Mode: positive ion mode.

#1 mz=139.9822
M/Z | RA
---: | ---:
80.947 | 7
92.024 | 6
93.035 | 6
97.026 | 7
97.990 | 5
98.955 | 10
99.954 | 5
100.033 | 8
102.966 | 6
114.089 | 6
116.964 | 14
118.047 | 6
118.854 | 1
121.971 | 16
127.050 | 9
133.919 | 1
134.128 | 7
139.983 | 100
Precursor loses H2O to 121.971. Eluted at 1.4 min.

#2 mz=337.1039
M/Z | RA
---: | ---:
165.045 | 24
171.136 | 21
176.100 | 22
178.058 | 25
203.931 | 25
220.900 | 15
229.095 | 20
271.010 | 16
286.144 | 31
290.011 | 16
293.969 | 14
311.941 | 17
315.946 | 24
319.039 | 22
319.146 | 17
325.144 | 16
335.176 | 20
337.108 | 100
Best ion formula, uncertain: C18H18NaO5+. This ion alone may not settle the call. Much of the strong signal is not assigned to this ion. Eluted at 1.5 min.

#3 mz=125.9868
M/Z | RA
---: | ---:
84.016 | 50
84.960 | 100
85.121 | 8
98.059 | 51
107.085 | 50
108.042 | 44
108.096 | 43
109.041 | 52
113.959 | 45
Reads as inorganic or metal-containing ion. A better scan would help confirm this. Eluted at 1.5 min.

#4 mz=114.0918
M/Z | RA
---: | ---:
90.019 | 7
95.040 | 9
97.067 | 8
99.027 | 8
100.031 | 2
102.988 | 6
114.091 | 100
Best ion formula, uncertain: C6H12NO+. Eluted at 1.5 min.

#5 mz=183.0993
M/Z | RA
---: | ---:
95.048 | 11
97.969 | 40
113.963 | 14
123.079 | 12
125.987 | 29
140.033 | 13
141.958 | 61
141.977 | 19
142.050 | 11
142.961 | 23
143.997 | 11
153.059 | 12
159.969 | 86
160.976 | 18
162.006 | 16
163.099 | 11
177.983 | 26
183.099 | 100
Precursor loses C2H4O2 to 123.079. Eluted at 1.6 min.

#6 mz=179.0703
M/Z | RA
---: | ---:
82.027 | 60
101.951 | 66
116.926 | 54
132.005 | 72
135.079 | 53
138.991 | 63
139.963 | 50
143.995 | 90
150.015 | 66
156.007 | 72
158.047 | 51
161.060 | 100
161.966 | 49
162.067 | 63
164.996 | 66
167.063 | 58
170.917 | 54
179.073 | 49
Best ion formula, uncertain: C10H11O3+. A better scan would help confirm this. Much of the strong signal is not assigned to this ion. Eluted at 1.8 min.

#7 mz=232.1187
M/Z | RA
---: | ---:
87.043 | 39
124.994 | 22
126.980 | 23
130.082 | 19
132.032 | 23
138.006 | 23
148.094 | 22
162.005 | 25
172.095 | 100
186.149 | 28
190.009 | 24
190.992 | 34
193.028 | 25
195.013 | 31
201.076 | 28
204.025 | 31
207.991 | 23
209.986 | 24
Best ion formula, uncertain: C10H18NO5+. A better scan would help confirm this. Much of the strong signal is not assigned to this ion. Eluted at 2.0 min.

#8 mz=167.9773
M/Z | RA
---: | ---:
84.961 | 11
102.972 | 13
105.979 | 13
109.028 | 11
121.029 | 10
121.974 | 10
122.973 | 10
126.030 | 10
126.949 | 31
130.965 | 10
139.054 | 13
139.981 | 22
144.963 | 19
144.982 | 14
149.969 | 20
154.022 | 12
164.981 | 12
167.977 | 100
Precursor loses CO to 139.981. Eluted at 2.1 min.

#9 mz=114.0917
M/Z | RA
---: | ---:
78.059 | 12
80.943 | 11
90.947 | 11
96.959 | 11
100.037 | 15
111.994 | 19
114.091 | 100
The ion is C6H12NO+. Eluted at 2.1 min.

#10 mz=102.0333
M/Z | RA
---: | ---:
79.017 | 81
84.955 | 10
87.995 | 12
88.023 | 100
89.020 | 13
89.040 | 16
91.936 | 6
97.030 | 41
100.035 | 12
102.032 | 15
No annotation. Eluted at 2.2 min.

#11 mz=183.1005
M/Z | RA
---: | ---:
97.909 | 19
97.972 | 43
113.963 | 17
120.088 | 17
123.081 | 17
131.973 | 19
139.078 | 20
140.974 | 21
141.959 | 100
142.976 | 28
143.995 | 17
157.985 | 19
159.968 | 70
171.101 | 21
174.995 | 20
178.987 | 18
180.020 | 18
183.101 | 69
Best ion formula, uncertain: C10H15O3+. This spectrum alone may not be enough to confirm it. Much of the strong signal is not assigned to this ion. Eluted at 2.2 min.

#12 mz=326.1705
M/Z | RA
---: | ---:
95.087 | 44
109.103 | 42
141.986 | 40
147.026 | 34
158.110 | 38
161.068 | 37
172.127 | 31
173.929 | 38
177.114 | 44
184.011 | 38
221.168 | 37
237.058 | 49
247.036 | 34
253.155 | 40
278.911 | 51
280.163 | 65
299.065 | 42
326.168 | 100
Precursor loses CH2O2 to 280.163. Low-mass fragments fit 109.103 C8H13+, 95.087 C7H11+. Eluted at 2.2 min.

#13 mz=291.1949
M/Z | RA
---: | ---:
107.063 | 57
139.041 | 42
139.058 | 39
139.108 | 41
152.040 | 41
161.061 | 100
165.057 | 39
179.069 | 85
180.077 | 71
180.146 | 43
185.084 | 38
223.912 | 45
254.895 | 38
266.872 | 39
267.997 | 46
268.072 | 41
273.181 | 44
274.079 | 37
Best ion formula, uncertain: C18H27O3+. Much of the strong signal is not assigned to this ion. Eluted at 2.4 min.

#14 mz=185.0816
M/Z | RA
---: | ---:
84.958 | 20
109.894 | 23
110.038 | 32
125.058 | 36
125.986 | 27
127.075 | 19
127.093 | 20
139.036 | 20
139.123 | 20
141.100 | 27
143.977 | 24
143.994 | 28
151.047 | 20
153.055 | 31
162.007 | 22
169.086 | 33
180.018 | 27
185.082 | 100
Fragments: 153.055 C8H9O3+, 127.075 C7H11O2+. Best ion formula, uncertain: C9H13O4+. Much of the strong signal is not assigned to this ion. Eluted at 2.4 min.

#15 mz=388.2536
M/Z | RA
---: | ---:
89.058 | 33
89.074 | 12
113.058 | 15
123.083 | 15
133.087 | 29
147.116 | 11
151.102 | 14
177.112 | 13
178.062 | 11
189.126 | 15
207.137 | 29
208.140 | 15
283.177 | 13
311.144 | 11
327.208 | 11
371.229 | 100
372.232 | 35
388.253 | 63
[M+NH4]+ of C16H34O9, probably Octaethylene glycol, OCCOCCOCCOCCOCCOCCOCCOCCO. Likely class: Organooxygen compounds. A better scan would help confirm this. Eluted at 2.5 min.
Ranked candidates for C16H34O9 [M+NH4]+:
- 0.76 Octaethylene glycol, OCCOCCOCCOCCOCCOCCOCCOCCO
- 0.24 something else

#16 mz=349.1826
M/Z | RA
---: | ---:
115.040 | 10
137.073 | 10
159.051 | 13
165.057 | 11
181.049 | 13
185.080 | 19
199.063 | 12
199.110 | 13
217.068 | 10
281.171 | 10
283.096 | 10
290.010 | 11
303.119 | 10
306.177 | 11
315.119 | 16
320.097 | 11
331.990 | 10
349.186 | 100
Best ion formula, uncertain: C14H30NaO8+. This ion alone may not settle the call. Eluted at 2.5 min.

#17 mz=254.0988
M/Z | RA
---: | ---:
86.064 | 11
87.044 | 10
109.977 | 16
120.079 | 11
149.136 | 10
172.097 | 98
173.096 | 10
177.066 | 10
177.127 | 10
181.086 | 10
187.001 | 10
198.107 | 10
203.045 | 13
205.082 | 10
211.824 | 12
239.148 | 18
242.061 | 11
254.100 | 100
The ion is C10H17NNaO5+. A better scan would help confirm this. Eluted at 2.6 min.

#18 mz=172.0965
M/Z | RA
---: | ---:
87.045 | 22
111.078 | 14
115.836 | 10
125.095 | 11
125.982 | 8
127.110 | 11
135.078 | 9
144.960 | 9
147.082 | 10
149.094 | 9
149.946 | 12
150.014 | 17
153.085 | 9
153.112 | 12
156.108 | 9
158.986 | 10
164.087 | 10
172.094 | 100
Low-mass fragments fit 87.045 C4H7O2+. Eluted at 2.6 min.

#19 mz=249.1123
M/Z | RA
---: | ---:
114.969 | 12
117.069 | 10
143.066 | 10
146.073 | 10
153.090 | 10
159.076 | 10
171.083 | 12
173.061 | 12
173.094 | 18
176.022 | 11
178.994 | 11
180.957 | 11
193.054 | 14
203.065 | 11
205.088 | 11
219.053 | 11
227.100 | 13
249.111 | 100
Fragment formulas: 205.088 C12H13O3+, 173.061 C11H9O2+, 153.090 C9H13O2+, 117.069 C9H9+. Best ion formula, uncertain: C14H17O4+. Eluted at 2.6 min.

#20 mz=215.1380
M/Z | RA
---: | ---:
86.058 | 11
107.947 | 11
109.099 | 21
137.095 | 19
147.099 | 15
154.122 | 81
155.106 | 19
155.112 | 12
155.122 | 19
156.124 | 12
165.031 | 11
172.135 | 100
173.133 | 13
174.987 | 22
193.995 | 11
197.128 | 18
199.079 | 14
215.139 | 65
Precursor loses H2O to 197.128. Eluted at 2.7 min.

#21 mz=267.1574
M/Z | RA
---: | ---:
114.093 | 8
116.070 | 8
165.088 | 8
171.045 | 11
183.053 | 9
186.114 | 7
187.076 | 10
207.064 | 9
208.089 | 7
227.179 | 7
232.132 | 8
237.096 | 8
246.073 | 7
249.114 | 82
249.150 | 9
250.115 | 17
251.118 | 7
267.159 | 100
Low-mass fragments fit 116.070 C5H10NO2+. Eluted at 2.7 min.

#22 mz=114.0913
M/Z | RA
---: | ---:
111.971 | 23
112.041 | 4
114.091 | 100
The ion is C6H12NO+. A better scan would help confirm this. Eluted at 2.7 min.

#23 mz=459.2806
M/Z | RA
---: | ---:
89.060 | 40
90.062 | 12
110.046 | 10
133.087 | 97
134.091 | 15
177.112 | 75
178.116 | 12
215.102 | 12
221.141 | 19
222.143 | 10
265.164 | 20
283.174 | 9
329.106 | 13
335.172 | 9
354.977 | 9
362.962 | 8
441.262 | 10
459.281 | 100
Fragment formulas: 265.164 C12H25O6+, 177.112 C8H17O4+, 133.087 C6H13O3+, 89.060 C4H9O2+. [M+H]+ of C20H42O11, probably decaethylene glycol, OCCOCCOCCOCCOCCOCCOCCOCCOCCOCCO. Likely class: Organooxygen compounds. Eluted at 2.8 min.
Ranked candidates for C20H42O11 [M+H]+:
- 0.83 decaethylene glycol, OCCOCCOCCOCCOCCOCCOCCOCCOCCOCCO
- 0.17 something else

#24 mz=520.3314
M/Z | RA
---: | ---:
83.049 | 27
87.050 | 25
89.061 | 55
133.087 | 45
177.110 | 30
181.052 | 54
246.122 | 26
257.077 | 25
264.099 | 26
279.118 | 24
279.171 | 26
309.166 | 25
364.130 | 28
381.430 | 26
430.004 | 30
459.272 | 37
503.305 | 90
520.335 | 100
Precursor loses NH3 to 503.305. Low-mass fragments fit 89.061 C4H9O2+. Possible markers: 89.061 (polyethylene glycol unit). Eluted at 2.8 min.

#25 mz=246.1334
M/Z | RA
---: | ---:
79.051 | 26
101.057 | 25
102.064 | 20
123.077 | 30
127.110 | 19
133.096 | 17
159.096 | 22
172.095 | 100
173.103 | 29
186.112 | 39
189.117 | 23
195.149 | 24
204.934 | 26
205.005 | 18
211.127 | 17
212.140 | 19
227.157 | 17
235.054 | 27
Best ion formula, uncertain: C11H20NO5+. A better scan would help confirm this. Much of the strong signal is not assigned to this ion. Eluted at 2.9 min.

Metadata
Organism or sample type: Homo sapiens
Acquired on: maXis
Preparation in this study: Skin swabs extracted; C18 reversed-phase LC-MS/MS, positive mode, maXis qTOF.
This injection: material: skin swab; method: C18 reversed-phase, positive mode, maXis
Study: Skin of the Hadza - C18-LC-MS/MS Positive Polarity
